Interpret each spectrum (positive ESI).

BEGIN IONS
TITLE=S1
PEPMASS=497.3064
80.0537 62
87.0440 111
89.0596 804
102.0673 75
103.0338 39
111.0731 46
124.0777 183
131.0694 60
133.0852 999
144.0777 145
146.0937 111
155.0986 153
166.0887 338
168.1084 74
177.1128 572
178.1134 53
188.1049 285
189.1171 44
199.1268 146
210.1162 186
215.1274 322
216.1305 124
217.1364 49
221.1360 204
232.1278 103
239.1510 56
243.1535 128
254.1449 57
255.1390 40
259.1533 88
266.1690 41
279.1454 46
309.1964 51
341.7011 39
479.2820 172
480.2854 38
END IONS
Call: Fragments with one fitting formula: 89.0596 C4H9O2+, 87.0440 C4H7O2+. Possible markers: 89.0596 (polyethylene glycol unit). Observed at 3.8 min.

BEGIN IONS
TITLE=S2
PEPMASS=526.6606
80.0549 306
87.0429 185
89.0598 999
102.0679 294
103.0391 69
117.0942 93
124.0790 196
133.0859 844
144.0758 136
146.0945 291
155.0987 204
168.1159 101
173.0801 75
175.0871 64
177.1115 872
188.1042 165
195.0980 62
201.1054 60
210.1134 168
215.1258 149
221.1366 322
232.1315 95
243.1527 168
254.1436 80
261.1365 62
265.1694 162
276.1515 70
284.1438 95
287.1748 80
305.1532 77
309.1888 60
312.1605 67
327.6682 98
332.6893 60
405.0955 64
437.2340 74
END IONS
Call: Fragments with one fitting formula: 144.0758 C5H10N3O2+, 133.0859 C6H13O3+, 103.0391 C4H7O3+, 89.0598 C4H9O2+, 87.0429 C4H7O2+. Possible markers: 133.0859 (polyethylene glycol unit), 89.0598 (polyethylene glycol unit). Observed at 3.9 min.

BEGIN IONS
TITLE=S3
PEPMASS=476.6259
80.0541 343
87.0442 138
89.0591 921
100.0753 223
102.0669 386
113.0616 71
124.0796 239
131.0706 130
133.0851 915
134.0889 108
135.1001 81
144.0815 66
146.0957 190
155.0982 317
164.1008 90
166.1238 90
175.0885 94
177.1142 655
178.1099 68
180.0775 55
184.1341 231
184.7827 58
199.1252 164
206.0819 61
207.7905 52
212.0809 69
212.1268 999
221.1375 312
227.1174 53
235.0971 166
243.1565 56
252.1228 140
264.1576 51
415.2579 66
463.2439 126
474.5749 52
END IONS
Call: Fragments with one fitting formula: 146.0957 C10H12N+, 131.0706 C6H11O3+, 89.0591 C4H9O2+, 87.0442 C4H7O2+. Possible markers: 89.0591 (polyethylene glycol unit). Observed at 3.8 min.

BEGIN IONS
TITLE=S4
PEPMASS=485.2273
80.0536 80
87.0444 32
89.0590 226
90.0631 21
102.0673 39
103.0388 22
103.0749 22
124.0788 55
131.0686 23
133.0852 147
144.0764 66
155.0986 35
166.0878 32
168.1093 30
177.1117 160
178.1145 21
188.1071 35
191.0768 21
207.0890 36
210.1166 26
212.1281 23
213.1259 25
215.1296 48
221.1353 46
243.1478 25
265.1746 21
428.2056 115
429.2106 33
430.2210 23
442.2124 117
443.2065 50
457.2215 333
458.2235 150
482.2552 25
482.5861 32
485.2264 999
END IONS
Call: Ion formula probably C25H30N6NaO3+. A better scan would help confirm this. Observed at 3.8 min.
Annotated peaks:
  485.2264 precursor
  443.2065 C24H28N4NaO3+ loss of CH2N2
  265.1746 C10H22N6NaO+
  221.1353 C6H17N6O3+
  215.1296 C12H15N4+
  212.1281 C11H18NO3+
  207.0890 C12H12N2Na+
  188.1071 C12H14NO+
  144.0764 C5H10N3O2+
  103.0749 C5H11O2+
  103.0388 C4H7O3+
  87.0444 C4H7O2+

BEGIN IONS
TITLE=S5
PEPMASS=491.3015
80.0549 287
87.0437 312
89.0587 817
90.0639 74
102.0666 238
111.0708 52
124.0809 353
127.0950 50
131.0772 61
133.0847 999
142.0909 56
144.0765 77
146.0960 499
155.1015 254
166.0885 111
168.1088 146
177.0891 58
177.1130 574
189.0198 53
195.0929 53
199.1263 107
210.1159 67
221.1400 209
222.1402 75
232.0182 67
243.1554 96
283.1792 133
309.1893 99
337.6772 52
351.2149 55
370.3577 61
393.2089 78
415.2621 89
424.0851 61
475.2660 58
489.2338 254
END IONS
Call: Ion formula probably C28H43O7+. A better scan would help confirm this. Observed at 3.8 min.

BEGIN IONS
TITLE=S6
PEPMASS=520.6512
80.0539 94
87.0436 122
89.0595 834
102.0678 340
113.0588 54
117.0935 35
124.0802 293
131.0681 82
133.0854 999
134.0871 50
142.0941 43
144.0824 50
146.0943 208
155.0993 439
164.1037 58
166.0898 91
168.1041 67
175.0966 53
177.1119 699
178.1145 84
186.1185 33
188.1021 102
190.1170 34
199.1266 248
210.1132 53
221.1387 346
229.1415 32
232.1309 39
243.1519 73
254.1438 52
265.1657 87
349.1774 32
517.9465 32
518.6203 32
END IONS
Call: Fragments with one fitting formula: 89.0595 C4H9O2+, 87.0436 C4H7O2+. Possible markers: 89.0595 (polyethylene glycol unit). Observed at 3.9 min.

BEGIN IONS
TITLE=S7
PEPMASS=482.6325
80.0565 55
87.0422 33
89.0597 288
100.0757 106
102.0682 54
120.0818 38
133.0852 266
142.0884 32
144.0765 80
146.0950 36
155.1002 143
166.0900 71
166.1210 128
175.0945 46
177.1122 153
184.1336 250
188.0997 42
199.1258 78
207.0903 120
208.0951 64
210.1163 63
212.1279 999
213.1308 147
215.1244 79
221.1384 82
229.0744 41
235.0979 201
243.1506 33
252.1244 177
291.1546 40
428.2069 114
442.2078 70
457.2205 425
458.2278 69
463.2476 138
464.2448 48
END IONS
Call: Fragments with one fitting formula: 100.0757 C5H10NO+, 89.0597 C4H9O2+. Possible markers: 89.0597 (polyethylene glycol unit). Observed at 3.8 min.

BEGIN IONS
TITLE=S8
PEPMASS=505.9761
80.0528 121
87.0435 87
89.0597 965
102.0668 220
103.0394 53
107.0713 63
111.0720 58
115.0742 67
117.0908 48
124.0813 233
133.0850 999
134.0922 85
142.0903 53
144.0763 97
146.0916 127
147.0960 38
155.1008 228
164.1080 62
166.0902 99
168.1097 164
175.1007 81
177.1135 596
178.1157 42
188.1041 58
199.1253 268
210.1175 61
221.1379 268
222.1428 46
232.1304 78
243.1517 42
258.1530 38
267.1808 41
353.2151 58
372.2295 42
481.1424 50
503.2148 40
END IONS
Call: Fragments with one fitting formula: 146.0916 C5H12N3O2+, 103.0394 C4H7O3+, 89.0597 C4H9O2+, 87.0435 C4H7O2+. Possible markers: 89.0597 (polyethylene glycol unit). Candidate ion formulas, none certain: C15H20BrCl2KN5O3+ 0.24. Observed at 3.8 min.

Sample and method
Organism: Homo sapiens
Acquired on: maXis
Study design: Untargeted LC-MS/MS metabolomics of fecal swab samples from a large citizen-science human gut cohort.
Material: feces
Extract: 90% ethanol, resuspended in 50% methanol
Clinical group: healthy
Title: AmericanGut3K dataset
Keywords: Fecal
Repository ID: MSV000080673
